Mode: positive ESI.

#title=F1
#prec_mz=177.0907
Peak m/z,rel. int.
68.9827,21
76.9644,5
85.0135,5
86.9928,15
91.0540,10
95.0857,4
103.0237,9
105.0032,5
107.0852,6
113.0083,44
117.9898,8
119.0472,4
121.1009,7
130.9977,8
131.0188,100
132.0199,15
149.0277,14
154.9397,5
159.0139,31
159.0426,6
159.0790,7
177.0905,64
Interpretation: Tentative composition C11H13O2+. Much of the strong signal is not assigned to this ion. The spectrum may be mixed. tR 129 s. Energy setting: 40.

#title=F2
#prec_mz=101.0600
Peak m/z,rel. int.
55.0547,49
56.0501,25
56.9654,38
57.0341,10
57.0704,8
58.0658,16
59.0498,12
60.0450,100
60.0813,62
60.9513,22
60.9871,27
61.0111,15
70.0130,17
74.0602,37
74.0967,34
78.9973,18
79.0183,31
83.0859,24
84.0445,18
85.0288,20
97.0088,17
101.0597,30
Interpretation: Tentative composition C5H9O2+. This spectrum alone may not be enough to confirm it. Much of the strong signal is not assigned to this ion. The spectrum may be mixed. tR 130 s. Energy setting: 40.

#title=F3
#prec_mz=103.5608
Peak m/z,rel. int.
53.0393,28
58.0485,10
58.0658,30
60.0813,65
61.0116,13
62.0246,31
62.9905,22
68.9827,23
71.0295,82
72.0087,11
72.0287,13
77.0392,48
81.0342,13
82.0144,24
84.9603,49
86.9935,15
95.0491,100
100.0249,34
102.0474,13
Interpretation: Not annotated. The spectrum may be mixed. tR 133 s. Energy setting: 40.

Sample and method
Organism: Homo sapiens
MS platform: Thermo Orbitrap Exploris 120
Preparation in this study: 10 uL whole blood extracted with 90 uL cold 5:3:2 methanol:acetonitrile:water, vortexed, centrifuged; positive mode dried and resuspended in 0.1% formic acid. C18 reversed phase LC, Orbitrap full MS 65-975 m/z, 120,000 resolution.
Method: positive ion mode, C18
Material: whole blood
Sample: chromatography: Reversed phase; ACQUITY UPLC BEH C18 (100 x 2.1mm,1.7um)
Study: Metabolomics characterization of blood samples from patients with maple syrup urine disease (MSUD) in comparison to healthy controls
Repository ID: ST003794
